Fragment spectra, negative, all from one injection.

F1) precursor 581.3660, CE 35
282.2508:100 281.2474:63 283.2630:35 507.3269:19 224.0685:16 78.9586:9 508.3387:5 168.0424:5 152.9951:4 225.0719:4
Best ion formula, uncertain: C28H55NO9P-. What was isolated is the M+1 isotope of that ion. RT 5.4 min.

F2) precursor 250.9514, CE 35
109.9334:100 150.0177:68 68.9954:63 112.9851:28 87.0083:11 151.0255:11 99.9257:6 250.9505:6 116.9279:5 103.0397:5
Unassigned. RT 5.5 min.

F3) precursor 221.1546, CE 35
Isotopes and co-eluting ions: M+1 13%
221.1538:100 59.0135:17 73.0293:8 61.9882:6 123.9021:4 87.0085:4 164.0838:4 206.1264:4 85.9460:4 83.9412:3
The ion is C14H21O2-. This scan alone may not settle the call. RT 4.5 min.

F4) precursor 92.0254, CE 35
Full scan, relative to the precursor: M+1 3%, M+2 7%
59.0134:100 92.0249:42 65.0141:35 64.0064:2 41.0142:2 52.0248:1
Ion C4H2N3-, likely [M-H]- of C4H3N3; structure open. Much of the strong signal is not assigned to this ion. RT 4.3 min.

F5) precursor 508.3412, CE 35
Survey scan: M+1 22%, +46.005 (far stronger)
283.2630:100[C18H35O2-] 224.0686:10[C7H15NO5P-] 508.3394:8[C25H51NO7P- (precursor)] 78.9586:6[O3P-] 284.2665:3 168.0425:3 242.0791:2 152.9952:2 281.2475:1
Tentatively CCCCCCCCCCCCCCCCCC(=O)OCC(O)COP(=O)(O)OCCN(C)C or a related isomer (C25H52NO7P, [M-H]-). RT 5.0 min.
Structure candidates for C25H52NO7P [M-H]-, most likely first: CCCCCCCCCCCCCCCCCC(=O)OCC(O)COP(=O)(O)OCCN(C)C: 0.29; other: 0.71

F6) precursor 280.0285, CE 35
152.0428:100 107.0497:98[C7H7O-] 151.0394:86[C8H7O3-] 108.0531:78 87.0083:40[C3H3O3-] 96.9596:37[HO4S-] 79.9569:36 158.0605:23[C10H8NO-] 280.0274:19[C12H10NO5S- (precursor)] 237.0091:16[C10H7NO4S-•]
Ion C12H10NO5S-, likely [M-H]- of C12H11NO5S; structure open. The spectrum may be mixed. RT 4.5 min.

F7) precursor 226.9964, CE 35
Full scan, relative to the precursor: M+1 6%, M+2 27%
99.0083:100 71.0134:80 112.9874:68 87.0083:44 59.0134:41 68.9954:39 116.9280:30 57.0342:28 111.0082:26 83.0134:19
Candidate ion formulas, none certain: C5H8O8P-, score 0.63; C6H8ClO7-, score 0.28. Top candidate: [M-H]- of C5H9O8P. Under C5H8O8P-: fragments: 112.9874 C4HO4-, 111.0082 C5H3O3-, 99.0083 C4H3O3-, 87.0083 C3H3O3-, 83.0134 C4H3O2-, 71.0134 C3H3O2-, 59.0134 C2H3O2-, 57.0342 C3H5O-. RT 4.4 min.

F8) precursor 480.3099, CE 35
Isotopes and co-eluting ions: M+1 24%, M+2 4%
255.2320:100[C16H31O2-] 224.0686:10[C7H15NO5P-] 480.3085:8[C23H47NO7P- (precursor)] 78.9587:6[O3P-] 168.0425:3 256.2352:3 152.9953:2 242.0793:2 255.2561:1 75.0084:1
Ion C23H47NO7P-, likely [M-H]- of C23H48NO7P; structure open. Class: Glycerophospholipids. RT 5.5 min.
Structure candidates for C23H48NO7P [M-H]-, most likely first: CCCCCCCCCCCCCCCC(=O)OCC(O)COP(=O)(O)OCCN(C)C: 0.30; other: 0.70

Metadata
Organism: Homo sapiens
Acquired on: Thermo Orbitrap Fusion Lumos Tribrid
Clinical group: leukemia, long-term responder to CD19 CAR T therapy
Time: day 28 after CAR T infusion
Method: HILIC negative
Material: bone marrow serum
Treatment: CD19 CAR T cell therapy
This injection: sample source: Bone marrow serum
Data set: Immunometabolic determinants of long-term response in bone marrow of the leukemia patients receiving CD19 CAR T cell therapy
